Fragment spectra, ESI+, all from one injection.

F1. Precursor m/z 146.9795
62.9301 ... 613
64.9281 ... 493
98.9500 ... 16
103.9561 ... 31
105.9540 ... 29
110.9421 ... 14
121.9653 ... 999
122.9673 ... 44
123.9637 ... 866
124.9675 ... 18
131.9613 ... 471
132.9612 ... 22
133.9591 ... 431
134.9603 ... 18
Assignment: Likely inorganic or metal-containing ion. Estimated probability 0.80. RT 9.3 min.

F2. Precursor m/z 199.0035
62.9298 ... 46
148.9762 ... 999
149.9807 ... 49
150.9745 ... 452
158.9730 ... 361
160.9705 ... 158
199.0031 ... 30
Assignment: Likely inorganic or metal-containing ion. Estimated probability 0.80. RT 10.9 min.

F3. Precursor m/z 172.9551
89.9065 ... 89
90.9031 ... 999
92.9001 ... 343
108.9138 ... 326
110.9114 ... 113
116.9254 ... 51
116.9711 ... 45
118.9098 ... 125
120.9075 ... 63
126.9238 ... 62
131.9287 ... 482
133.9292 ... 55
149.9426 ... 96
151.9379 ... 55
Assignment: Likely inorganic or metal-containing ion. Estimated probability 0.80. RT 7.8 min.

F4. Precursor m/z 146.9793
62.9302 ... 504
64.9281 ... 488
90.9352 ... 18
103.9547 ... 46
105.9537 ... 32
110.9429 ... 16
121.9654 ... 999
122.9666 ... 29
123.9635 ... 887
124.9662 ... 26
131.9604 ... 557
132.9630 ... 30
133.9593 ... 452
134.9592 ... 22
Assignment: Likely inorganic or metal-containing ion. Estimated probability 0.80. RT 9.8 min.

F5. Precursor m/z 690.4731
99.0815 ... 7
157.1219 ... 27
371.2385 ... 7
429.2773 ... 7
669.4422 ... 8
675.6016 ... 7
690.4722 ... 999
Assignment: Formula candidates: C43H64NO6+ (86% of fragment height). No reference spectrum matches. RT 9.9 min.

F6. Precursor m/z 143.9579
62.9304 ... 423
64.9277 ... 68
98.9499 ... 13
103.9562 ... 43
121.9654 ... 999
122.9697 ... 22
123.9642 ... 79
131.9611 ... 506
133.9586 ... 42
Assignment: Likely inorganic or metal-containing ion. Estimated probability 0.80. RT 10.7 min.

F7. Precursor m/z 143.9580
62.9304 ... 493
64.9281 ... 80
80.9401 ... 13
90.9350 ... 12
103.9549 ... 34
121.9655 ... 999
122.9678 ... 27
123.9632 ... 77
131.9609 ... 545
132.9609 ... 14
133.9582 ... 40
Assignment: Likely inorganic or metal-containing ion. Estimated probability 0.80. RT 10.4 min.

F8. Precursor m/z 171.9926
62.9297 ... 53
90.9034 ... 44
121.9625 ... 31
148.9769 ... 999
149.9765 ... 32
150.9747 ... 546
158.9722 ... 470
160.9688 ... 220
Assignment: Likely inorganic or metal-containing ion. Estimated probability 0.80. RT 11.4 min.

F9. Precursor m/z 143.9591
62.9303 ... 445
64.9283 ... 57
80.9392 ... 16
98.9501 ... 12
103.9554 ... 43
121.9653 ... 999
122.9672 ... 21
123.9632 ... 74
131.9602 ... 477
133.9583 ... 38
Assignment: Likely inorganic or metal-containing ion. Estimated probability 0.80. RT 11.2 min.

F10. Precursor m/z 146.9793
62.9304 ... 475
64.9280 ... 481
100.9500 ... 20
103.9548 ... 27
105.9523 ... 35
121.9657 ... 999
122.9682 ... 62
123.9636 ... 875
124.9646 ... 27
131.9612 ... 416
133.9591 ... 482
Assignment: Likely inorganic or metal-containing ion. Estimated probability 0.80. RT 7.7 min.

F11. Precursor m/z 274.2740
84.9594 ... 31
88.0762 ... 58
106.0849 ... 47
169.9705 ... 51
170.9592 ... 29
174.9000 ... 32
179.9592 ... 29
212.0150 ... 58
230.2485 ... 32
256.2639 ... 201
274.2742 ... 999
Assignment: [M+H]+ of C16H35NO2; a weak lead is Lauryldiethanolamine, CCCCCCCCCCCCN(CCO)CCO or something close to it. Estimated probability 0.55. RT 5.3 min.
Ranked candidates: 55% Lauryldiethanolamine, CCCCCCCCCCCCN(CCO)CCO as [M+H]+; 3% Palmitic acid, CCCCCCCCCCCCCCCC(=O)O as [M+NH4]+; 42% none of these
Peak assignments: 88.0762: C4H10NO+; 106.0849: C4H12NO2+; 230.2485: C14H32NO+; 256.2639: C16H34NO+; 274.2742: precursor

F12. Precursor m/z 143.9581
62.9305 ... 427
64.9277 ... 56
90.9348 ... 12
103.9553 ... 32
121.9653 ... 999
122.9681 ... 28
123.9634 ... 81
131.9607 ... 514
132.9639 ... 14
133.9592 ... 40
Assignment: Likely inorganic or metal-containing ion. Estimated probability 0.80. RT 10.3 min.

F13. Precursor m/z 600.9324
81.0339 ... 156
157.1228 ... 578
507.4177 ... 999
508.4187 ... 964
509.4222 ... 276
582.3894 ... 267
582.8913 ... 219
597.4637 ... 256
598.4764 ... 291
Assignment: Formula: undetermined. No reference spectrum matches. RT 9.3 min.

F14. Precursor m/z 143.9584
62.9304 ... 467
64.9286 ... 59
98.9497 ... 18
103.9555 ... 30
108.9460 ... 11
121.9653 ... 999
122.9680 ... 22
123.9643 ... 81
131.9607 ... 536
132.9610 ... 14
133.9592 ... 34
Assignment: Likely inorganic or metal-containing ion. Estimated probability 0.80. RT 10.4 min.

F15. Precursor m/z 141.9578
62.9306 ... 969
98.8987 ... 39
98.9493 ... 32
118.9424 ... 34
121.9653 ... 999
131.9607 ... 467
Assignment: Likely inorganic or metal-containing ion. Estimated probability 0.80. RT 8.3 min.

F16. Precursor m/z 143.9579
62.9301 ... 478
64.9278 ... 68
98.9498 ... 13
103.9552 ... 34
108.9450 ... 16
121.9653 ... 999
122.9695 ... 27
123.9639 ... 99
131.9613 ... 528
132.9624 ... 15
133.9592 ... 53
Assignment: Likely inorganic or metal-containing ion. Estimated probability 0.80. RT 10.9 min.

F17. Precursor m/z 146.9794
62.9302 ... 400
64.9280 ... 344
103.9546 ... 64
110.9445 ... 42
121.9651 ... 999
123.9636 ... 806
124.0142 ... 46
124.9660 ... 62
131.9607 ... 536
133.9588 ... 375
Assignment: Likely inorganic or metal-containing ion. Estimated probability 0.80. RT 6.7 min.

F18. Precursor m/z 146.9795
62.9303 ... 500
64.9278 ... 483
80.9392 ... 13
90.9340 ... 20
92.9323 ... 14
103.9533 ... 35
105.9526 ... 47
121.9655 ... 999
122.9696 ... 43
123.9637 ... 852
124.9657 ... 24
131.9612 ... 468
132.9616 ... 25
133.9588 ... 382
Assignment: Likely inorganic or metal-containing ion. Estimated probability 0.80. RT 8.2 min.

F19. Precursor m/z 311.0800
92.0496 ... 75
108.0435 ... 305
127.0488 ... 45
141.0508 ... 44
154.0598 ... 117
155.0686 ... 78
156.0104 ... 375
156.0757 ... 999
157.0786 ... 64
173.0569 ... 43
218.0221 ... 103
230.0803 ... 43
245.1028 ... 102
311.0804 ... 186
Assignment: [M+H]+ of C12H14N4O4S, probably Sulfadimethoxine, COc1cc(NS(=O)(=O)c2ccc(N)cc2)nc(OC)n1. Class: Benzene and substituted derivatives. Estimated probability 0.79. RT 3.9 min.
Ranked candidates for C12H14N4O4S [M+H]+: 79% Sulfadimethoxine, COc1cc(NS(=O)(=O)c2ccc(N)cc2)nc(OC)n1; 9% sulphamoprine, COc1cc(OC)nc(NS(=O)(=O)c2ccc(N)cc2)n1; 5% Sulfadoxine, COc1ncnc(NS(=O)(=O)c2ccc(N)cc2)c1OC; 7% none of these
Peak assignments: 92.0496: C6H6N+; 108.0435: C6H6NO+; 127.0488: C5H7N2O2+; 154.0598: C6H8N3O2+; 156.0104: C6H6NO2S+; 156.0757: C6H10N3O2+; 218.0221: C6H8N3O4S+; 245.1028: C12H13N4O2+; 311.0804: precursor

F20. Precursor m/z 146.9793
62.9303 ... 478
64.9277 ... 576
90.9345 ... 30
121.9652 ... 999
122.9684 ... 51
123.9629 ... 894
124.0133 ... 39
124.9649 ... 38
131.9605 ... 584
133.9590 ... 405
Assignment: Likely inorganic or metal-containing ion. Estimated probability 0.80. RT 7.2 min.

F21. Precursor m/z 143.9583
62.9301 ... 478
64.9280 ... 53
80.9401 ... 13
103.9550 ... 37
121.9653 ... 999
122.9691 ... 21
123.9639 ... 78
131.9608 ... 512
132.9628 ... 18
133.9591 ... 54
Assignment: Likely inorganic or metal-containing ion. Estimated probability 0.80. RT 10.9 min.

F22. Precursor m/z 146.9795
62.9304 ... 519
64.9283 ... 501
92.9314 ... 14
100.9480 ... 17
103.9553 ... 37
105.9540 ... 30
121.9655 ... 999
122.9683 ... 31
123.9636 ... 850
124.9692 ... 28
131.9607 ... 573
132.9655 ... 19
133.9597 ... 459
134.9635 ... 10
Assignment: Likely inorganic or metal-containing ion. Estimated probability 0.80. RT 8.8 min.

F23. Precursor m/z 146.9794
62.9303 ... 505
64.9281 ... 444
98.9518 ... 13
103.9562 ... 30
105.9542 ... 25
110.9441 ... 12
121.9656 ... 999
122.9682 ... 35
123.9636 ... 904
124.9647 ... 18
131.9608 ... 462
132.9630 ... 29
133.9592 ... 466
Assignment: Likely inorganic or metal-containing ion. Estimated probability 0.80. RT 10.3 min.

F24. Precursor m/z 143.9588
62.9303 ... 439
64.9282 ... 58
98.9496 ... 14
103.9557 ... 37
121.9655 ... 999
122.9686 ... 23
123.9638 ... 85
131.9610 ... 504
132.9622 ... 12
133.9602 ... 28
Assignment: Likely inorganic or metal-containing ion. Estimated probability 0.80. RT 11.2 min.

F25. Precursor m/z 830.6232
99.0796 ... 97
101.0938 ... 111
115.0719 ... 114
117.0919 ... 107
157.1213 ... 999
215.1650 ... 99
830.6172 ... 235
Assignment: Ion formula probably C42H88NO14+. Estimated probability 0.65. RT 7.9 min.
Ranked candidates for C42H84O14 [M+NH4]+: 6% C=CCOC(C)COC(C)COC(C)COC(C)COC(C)COC(C)COC(C)COC(C)COC(C)COC(C)COC(C)COC(C)COC(C)CO (in silico); 6% C=CCOCC(C)OCC(C)OCC(C)OCC(C)OCC(C)OCC(C)OCC(C)OCC(C)OCC(C)OCC(C)OCC(C)OCC(C)OCC(C)O (in silico); 88% none of these
Peak assignments: 99.0796: C6H11O+; 117.0919: C6H13O2+; 157.1213: C9H17O2+; 215.1650: C12H23O3+; 830.6172: precursor

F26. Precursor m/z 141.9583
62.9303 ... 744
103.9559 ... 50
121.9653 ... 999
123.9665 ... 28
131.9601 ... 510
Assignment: Likely inorganic or metal-containing ion. Estimated probability 0.80. RT 8.8 min.

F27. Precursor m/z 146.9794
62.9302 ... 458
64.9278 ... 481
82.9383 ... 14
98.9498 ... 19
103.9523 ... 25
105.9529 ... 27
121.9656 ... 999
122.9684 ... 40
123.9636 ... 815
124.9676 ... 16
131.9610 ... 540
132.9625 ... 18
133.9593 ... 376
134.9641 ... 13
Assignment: Likely inorganic or metal-containing ion. Estimated probability 0.80. RT 10.8 min.

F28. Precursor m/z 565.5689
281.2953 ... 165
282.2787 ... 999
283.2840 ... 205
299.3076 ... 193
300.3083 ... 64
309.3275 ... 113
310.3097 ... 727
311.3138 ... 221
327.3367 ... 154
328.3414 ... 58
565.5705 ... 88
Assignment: Likely N-[2-(hexadecanoylamino)ethyl]octadecanamide, CCCCCCCCCCCCCCCCCC(=O)NCCNC(=O)CCCCCCCCCCCCCCC or a close isomer (C36H72N2O2, [M+H]+). Class: Fatty Acyls. Estimated probability 0.73. RT 9.4 min.
Ranked candidates for C36H72N2O2 [M+H]+: 73% N-[2-(hexadecanoylamino)ethyl]octadecanamide, CCCCCCCCCCCCCCCCCC(=O)NCCNC(=O)CCCCCCCCCCCCCCC; 27% none of these
Peak assignments: 281.2953: C18H37N2+; 282.2787: C18H36NO+; 309.3275: C20H41N2+; 310.3097: C20H40NO+; 327.3367: C20H43N2O+; 565.5705: precursor

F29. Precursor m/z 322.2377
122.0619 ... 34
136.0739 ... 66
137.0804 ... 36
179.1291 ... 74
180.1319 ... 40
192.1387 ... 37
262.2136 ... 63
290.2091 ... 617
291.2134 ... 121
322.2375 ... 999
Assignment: Likely formula C19H31NO3 ([M+H]+, ion C19H32NO3+). A better scan would help confirm this. Estimated probability 0.91. RT 4.9 min.
Ranked candidates for C19H31NO3 [M+H]+: 9% Penicolinate D, COC(=O)c1ccc(CCCCCCCCCCC(C)O)cn1; 3% CCCCCCCCC1CCC(O)c2[nH]c(C)c(OC)c(=O)c21; 88% none of these
Peak assignments: 179.1291: C11H17NO+•; 192.1387: C12H18NO+; 290.2091: C18H28NO2+; 322.2375: precursor

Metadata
Mass spectrometer: impact
Method: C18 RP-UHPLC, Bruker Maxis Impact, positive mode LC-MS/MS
Run type: blank
MassIVE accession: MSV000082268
